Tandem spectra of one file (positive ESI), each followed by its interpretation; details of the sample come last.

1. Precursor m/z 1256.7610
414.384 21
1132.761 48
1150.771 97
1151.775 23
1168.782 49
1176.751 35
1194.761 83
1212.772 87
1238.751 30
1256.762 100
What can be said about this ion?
Precursor loses H2O to 1238.751, CO2 to 1212.772. No confident formula. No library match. Retention 413 s.

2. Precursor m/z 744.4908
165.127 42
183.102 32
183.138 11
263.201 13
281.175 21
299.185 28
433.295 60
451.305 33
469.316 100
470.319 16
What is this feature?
By mass alone: 165.127 C11H17O+. No confident formula. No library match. Retention 424 s.

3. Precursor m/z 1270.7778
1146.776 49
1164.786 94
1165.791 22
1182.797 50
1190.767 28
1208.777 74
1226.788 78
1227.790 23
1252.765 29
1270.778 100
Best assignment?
Precursor loses H2O to 1252.765, CO2 to 1226.788. No confident formula. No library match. Retention 418 s.

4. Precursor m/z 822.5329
107.085 19 C8H11+
113.096 38 C7H13O+
123.117 18 C9H15+
128.070 20 C6H10NO2+
130.086 92 C6H12NO2+
201.164 26 C15H21+
250.144 23 C14H20NO3+
278.139 40 C15H20NO4+
306.133 31 C16H20NO5+
324.144 100 C16H22NO6+
Identity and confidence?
Ion formula probably C45H76NO12+. (p = 0.54). Retention 397 s.
Candidates for C45H75NO12 [M+H]+, with the chance of each: Meridamycin, CCC1=CCC(C(C)=CC(C)C(C)O)OC(=O)C2CCCCN2C(=O)C(=O)C2(O)OC(CCC2C)CC(O)C(C)C(O)CC(O)CC(O)C(C)=CC(C)CC(C)C1O: 0.16; something else: 0.84

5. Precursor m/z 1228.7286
386.353 18 C25H44N3+
1062.719 18 C58H100N3O14+
1104.730 21 C60H102N3O15+
1122.740 54 C60H104N3O16+
1140.751 63 C60H106N3O17+ (C2O4 lost)
1166.730 59 C61H104N3O18+ (CH2O3 lost)
1184.741 98 C61H106N3O19+ (CO2 lost)
1185.744 24
1210.720 45 C62H104N3O20+ (H2O lost)
1228.730 100 C62H106N3O21+ (precursor)
Annotation?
[M+H]+ of C62H105N3O21; a weak lead is Niphimycin E, CNC(=N)NCCCC=CCCCC(C)CC(C)C1OC(=O)C(C)C(O)C=CC(C)C(O)CC(O)C(C)C(O)CCC(C)C(OC(=O)CC(=O)O)CC2(O)OC(CC(OC(=O)CC(=O)O)CC(O)CC(O)C(C)C(O)C=CC=CC1C)CC(O)C2O or something close to it. Likely class: Carboxylic acids and derivatives. (p = 0.51). Retention 397 s.
Candidates for C62H105N3O21 [M+H]+, with the chance of each: 19-O-malonylniphimycin, CNC(=N)NCCCC=CCCCC(C)CC(C)C1OC(=O)C(C)C(O)C=CC(C)C(O)CC(O)C(C)C(O)CCC(C)C(O)CC2(O)OC(CC(OC(=O)CC(=O)O)CC(O)CC(O)C(C)C(O)C=CC=CC1C)CC(OC(=O)CC(=O)O)C2O: 0.16; Niphimycin D, CN=C(N)NCCCC=CCCCC(C)CC(C)C1OC(=O)C(C)C(O)C=CC(C)C(O)CC(O)C(C)C(O)CCC(C)C(O)CC2(O)OC(CC(O)CC(OC(=O)CC(=O)O)CC(O)C(C)C(O)C=CC=CC1C)CC(OC(=O)CC(=O)O)C2O: 0.09; Niphimycin E, CNC(=N)NCCCC=CCCCC(C)CC(C)C1OC(=O)C(C)C(O)C=CC(C)C(O)CC(O)C(C)C(O)CCC(C)C(OC(=O)CC(=O)O)CC2(O)OC(CC(OC(=O)CC(=O)O)CC(O)CC(O)C(C)C(O)C=CC=CC1C)CC(O)C2O: 0.04; CNC(=N)NCCCC=CCCCC(C)CC(C)C1OC(=O)C(C)C(O)C=CC(C)C(O)CC(O)C(C)C(O)CCC(C)C(O)CC2(O)OC(CC(OC(=O)CC(=O)O)CC(O)CC(O)C(C)C(O)C=CC=CC1C)CC(O)C2OC(=O)CC(=O)O: 0.03; something else: 0.68

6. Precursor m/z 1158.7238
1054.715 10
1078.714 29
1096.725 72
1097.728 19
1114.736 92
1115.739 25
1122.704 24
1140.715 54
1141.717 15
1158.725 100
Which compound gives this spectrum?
Precursor loses H2O to 1140.715, 2 H2O to 1122.704, CO2 to 1114.736. No confident formula. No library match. Retention 375 s.

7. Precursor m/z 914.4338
109.028 3
173.021 20 C3H10O6P+
239.237 5 C16H31O+
261.037 34 C6H14O9P+
313.274 3
335.074 100 C9H20O11P+
336.077 4
383.279 7 C22H39O5+
Identity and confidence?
Ion formula probably C37H73NO22P+. (p = 0.58). Retention 414 s.
Candidates for C37H69O22P [M+NH4]+, with the chance of each: LPIM2(16:0/0:0), CCCCCCCCCCCCCCCC(=O)OCC(O)COP(=O)(O)OC1C(OC2OC(CO)C(O)C(O)C2O)C(O)C(O)C(O)C1OC1OC(CO)C(O)C(O)C1O: 0.19; something else: 0.81

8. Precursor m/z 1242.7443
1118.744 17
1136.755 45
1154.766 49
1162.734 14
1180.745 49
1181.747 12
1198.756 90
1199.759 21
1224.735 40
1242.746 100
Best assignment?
Precursor loses H2O to 1224.735, CO2 to 1198.756. No confident formula. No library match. Retention 407 s.

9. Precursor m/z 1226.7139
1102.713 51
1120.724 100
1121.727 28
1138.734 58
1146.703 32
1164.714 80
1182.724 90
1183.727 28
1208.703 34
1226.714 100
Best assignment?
Precursor loses H2O to 1208.703, CO2 to 1182.724. No confident formula. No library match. Retention 373 s.

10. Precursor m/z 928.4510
109.028 4
127.039 3
173.021 21 C3H10O6P+
261.037 35 C6H14O9P+
327.289 8 C20H39O3+
335.074 100 C9H20O11P+
336.077 5
397.295 8 C23H41O5+
Identity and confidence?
Ion formula probably C38H75NO22P+. (p = 0.68). Retention 426 s.
Candidates for C38H71O22P [M+NH4]+, with the chance of each: LPIM2(17:0/0:0), CCCCCCCCCCCCCCCCC(=O)OCC(O)COP(=O)(O)OC1C(OC2OC(CO)C(O)C(O)C2O)C(O)C(O)C(O)C1OC1OC(CO)C(O)C(O)C1O: 0.48; something else: 0.52

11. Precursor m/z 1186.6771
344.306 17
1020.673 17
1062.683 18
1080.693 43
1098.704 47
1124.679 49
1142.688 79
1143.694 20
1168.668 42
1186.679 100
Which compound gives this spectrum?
Precursor loses H2O to 1168.668, CO2 to 1142.688. No confident formula. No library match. Retention 372 s.

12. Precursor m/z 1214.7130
1090.713 40 C59H100N3O15+
1108.724 81 C59H102N3O16+
1109.727 23
1126.734 56 C59H104N3O17+ (C2O4 lost)
1134.703 27 C60H100N3O17+ (CH4O4 lost)
1152.713 71 C60H102N3O18+ (CH2O3 lost)
1170.724 94 C60H104N3O19+ (CO2 lost)
1171.728 27
1196.703 36 C61H102N3O20+ (H2O lost)
1214.714 100 C61H104N3O21+ (precursor)
Best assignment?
[M+H]+ of C61H103N3O21; a weak lead is Malonylniphimycin, CNC(=N)NCCCC=CCCCC(C)CC(C)C1OC(=O)C(C)C(O)C=CC(C)C(O)CC(O)C(C)C(O)CCC(C)C(O)CC2(O)OC(CC(OC(=O)CC(=O)O)CC(O)CC(O)CC(O)C=CC=CC1C)CC(OC(=O)CC(=O)O)C2O or something close to it. Likely class: Carboxylic acids and derivatives. (p = 0.52). Retention 374 s.
Candidates for C61H103N3O21 [M+H]+, with the chance of each: Malonylniphimycin, CNC(=N)NCCCC=CCCCC(C)CC(C)C1OC(=O)C(C)C(O)C=CC(C)C(O)CC(O)C(C)C(O)CCC(C)C(O)CC2(O)OC(CC(OC(=O)CC(=O)O)CC(O)CC(O)CC(O)C=CC=CC1C)CC(OC(=O)CC(=O)O)C2O: 0.18; something else: 0.82

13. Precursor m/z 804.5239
107.085 20 C8H11+
113.096 39 C7H13O+
123.117 18 C9H15+
130.086 74 C6H12NO2+
201.164 25 C15H21+
250.144 23 C14H20NO3+
278.139 41 C15H20NO4+
306.133 33 C16H20NO5+
324.144 100 C16H22NO6+
336.180 19 C18H26NO5+
Identity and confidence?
Ion formula probably C45H74NO11+. (p = 0.59). Retention 378 s.

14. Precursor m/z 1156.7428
1062.719 34 C58H100N3O14+ (C2H6O4 lost)
1076.736 18 C59H102N3O14+ (CH4O4 lost)
1080.729 44 C58H102N3O15+ (C2H4O3 lost)
1094.747 43 C59H104N3O15+ (CH2O3 lost)
1106.708 31 C59H100N3O16+ (CH6O2 lost)
1112.756 80 C59H106N3O16+ (CO2 lost)
1113.761 17
1124.718 49 C59H102N3O17+ (CH4O lost)
1138.737 37 C60H104N3O17+ (H2O lost)
1156.746 100 C60H106N3O18+ (precursor)
Annotation?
Ion formula probably C60H106N3O18+. (p = 0.65). Retention 391 s.

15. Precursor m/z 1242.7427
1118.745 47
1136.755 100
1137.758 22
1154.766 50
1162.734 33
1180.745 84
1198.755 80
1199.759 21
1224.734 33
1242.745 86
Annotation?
Precursor loses H2O to 1224.734, CO2 to 1198.755. No confident formula. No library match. Retention 386 s.

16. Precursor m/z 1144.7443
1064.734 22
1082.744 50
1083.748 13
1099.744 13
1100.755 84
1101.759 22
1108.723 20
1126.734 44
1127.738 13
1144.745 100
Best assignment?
Precursor loses H2O to 1126.734, 2 H2O to 1108.723, CO2 to 1100.755. No confident formula. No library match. Retention 392 s.

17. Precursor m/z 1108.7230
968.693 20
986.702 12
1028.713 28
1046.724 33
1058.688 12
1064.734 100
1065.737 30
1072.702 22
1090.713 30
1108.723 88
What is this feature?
Precursor loses H2O to 1090.713, 2 H2O to 1072.702, CO2 to 1064.734. No confident formula. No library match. Retention 412 s.

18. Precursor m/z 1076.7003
936.668 15 C55H90N3O9+
954.676 76 C55H92N3O10+
955.679 24
996.692 15
1014.698 66 C57H96N3O12+ (CH2O3 lost)
1015.700 15
1032.710 9 C57H98N3O13+ (CO2 lost)
1040.677 11 C58H94N3O13+ (2 H2O lost)
1058.687 100 C58H96N3O14+ (H2O lost)
1059.692 17
Best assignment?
Ion formula probably C58H98N3O15+. Another ion of the same compound would help confirm this. (p = 0.54). Retention 435 s.

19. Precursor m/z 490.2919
113.060 3
120.966 3
123.080 4
327.289 8 C20H39O3+
429.237 22 C20H39NaO6P+ (C2H7NO lost)
447.248 100 C20H41NaO7P+ (C2H5N lost)
448.252 12
490.290 7 C22H46NNaO7P+ (precursor)
Which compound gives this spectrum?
A weak lead: LPE 17:0, C22H46NO7P, [M+Na]+. (p = 0.94). Retention 444 s.

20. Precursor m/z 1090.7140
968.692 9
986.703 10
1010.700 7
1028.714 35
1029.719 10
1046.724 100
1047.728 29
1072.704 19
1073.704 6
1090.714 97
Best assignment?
Precursor loses H2O to 1072.704, CO2 to 1046.724. No confident formula. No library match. Retention 418 s.

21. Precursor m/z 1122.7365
968.692 85 C56H94N3O10+
986.704 44 C56H96N3O11+
1028.713 84 C58H98N3O12+ (C2H6O4 lost)
1046.724 44 C58H100N3O13+ (C2H4O3 lost)
1060.734 35
1072.703 94 C59H98N3O14+ (CH6O2 lost)
1073.706 28
1078.750 100 C59H104N3O14+ (CO2 lost)
1090.715 48 C59H100N3O15+ (CH4O lost)
1122.735 89 C60H104N3O16+ (precursor)
What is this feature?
Ion formula probably C60H104N3O16+. Another ion of the same compound would help confirm this. (p = 0.69). Retention 415 s.

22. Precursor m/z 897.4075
109.028 7 C6H5O2+
127.039 4 C6H7O3+
163.060 5 C6H11O5+
173.021 36 C3H10O6P+
239.237 5 C16H31O+
261.037 56 C6H14O9P+
313.273 5 C19H37O3+
335.074 100 C9H20O11P+
336.077 5
383.279 9 C22H39O5+
Identity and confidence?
Ion formula probably C37H70O22P+. (p = 0.61). Retention 414 s.
Candidates for C37H69O22P [M+H]+, with the chance of each: LPIM2(16:0/0:0), CCCCCCCCCCCCCCCC(=O)OCC(O)COP(=O)(O)OC1C(OC2OC(CO)C(O)C(O)C2O)C(O)C(O)C(O)C1OC1OC(CO)C(O)C(O)C1O: 0.37; something else: 0.63

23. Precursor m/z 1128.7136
1048.704 24 C57H98N3O14+ (CH4O4 lost)
1049.707 8
1066.714 50 C57H100N3O15+ (CH2O3 lost)
1067.717 17
1084.725 75 C57H102N3O16+ (CO2 lost)
1085.728 26
1092.693 24 C58H98N3O16+ (2 H2O lost)
1110.704 44 C58H100N3O17+ (H2O lost)
1111.707 17
1128.714 100 C58H102N3O18+ (precursor)
Best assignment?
C58H102N3O18+; most likely C58H101N3O18 as [M+H]+. No structure assigned. (p = 0.85). Retention 376 s.

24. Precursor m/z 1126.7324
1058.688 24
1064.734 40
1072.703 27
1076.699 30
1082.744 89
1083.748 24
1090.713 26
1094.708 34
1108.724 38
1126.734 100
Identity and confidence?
Precursor loses H2O to 1108.724, CH4O to 1094.708, CO2 to 1082.744, 3 H2O to 1072.703. No confident formula. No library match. Retention 402 s.

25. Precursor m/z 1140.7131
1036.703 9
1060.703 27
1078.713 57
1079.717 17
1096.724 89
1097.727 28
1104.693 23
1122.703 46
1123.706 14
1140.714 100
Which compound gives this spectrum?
Precursor loses H2O to 1122.703, 2 H2O to 1104.693, CO2 to 1096.724. No confident formula. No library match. Retention 370 s.

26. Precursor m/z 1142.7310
1038.718 10 C56H100N3O14+
1062.718 22 C58H100N3O14+ (CH4O4 lost)
1080.729 51 C58H102N3O15+ (CH2O3 lost)
1081.733 13
1098.740 96 C58H104N3O16+ (CO2 lost)
1099.745 25
1106.709 21 C59H100N3O16+ (2 H2O lost)
1124.719 42 C59H102N3O17+ (H2O lost)
1125.724 10
1142.729 100 C59H104N3O18+ (precursor)
Best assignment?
[M+H]+ of C59H103N3O18; a weak lead is Niphimycin, CNC(=N)NCCCC=CCCCC(C)CC(C)C1OC(=O)C(C)C(O)C=CC(C)C(O)CC(O)C(C)C(O)CCC(C)C(O)CC2(O)OC(CC(OC(=O)CC(=O)O)CC(O)CC(O)C(C)C(O)C=CC=CC1C)CC(O)C2O or something close to it. Likely class: Macrolides and analogues. (p = 0.52). Retention 437 s.
Candidates for C59H103N3O18 [M+H]+, with the chance of each: Niphimycin, CNC(=N)NCCCC=CCCCC(C)CC(C)C1OC(=O)C(C)C(O)C=CC(C)C(O)CC(O)C(C)C(O)CCC(C)C(O)CC2(O)OC(CC(OC(=O)CC(=O)O)CC(O)CC(O)C(C)C(O)C=CC=CC1C)CC(O)C2O: 0.25; Scopafungin, CC(CCCC=CCCCN(C)C(=N)N)CC(C)C1OC(=O)C(C)C(O)C=CC(C)C(O)C(C)C(O)C(C)C(O)CCCC(O)CC2(O)OC(CC(OC(=O)CC(=O)O)CC(O)CC(O)C(C)C(O)C=CC=CC1C)CC(O)C2O: 0.21; niphimycin C, CN=C(N)NCCCC=CCCCC(C)CC(C)C1OC(=O)C(C)C(O)C=CC(C)C(O)CC(O)C(C)C(O)CCC(C)C(O)CC2(O)OC(CC(O)CC(OC(=O)CC(=O)O)CC(O)C(C)C(O)C=CC=CC1C)CC(O)C2O: 0.11; something else: 0.43

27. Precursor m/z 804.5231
107.085 23 C8H11+
113.096 40 C7H13O+
123.117 19 C9H15+
130.086 79 C6H12NO2+
201.164 23 C15H21+
250.144 22 C14H20NO3+
278.139 41 C15H20NO4+
306.133 34 C16H20NO5+
324.144 100 C16H22NO6+
344.186 21 C20H26NO4+
Which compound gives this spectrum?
Ion formula probably C45H74NO11+. (p = 0.59). Retention 399 s.

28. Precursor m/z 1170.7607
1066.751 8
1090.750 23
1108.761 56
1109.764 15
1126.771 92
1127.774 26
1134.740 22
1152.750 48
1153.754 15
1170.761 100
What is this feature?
Precursor loses H2O to 1152.750, 2 H2O to 1134.740, CO2 to 1126.771. No confident formula. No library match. Retention 410 s.

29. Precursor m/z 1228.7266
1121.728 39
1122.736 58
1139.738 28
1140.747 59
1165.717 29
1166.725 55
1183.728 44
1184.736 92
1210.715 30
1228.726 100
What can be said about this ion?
Ion formula probably C62H106N3O21+. Retention 373 s.

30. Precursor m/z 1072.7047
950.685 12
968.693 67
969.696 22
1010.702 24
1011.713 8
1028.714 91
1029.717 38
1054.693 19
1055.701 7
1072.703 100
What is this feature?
Precursor loses H2O to 1054.693, CO2 to 1028.714. No confident formula. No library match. Retention 438 s.

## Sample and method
Organism: Streptomyces sp.
Instrument: Q Exactive
Study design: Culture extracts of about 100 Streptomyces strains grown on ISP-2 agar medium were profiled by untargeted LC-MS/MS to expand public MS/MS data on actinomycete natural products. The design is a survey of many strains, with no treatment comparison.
Time: 14 days
Extract: methanol
Material: culture extract
Medium: ISP-2 agar
Method: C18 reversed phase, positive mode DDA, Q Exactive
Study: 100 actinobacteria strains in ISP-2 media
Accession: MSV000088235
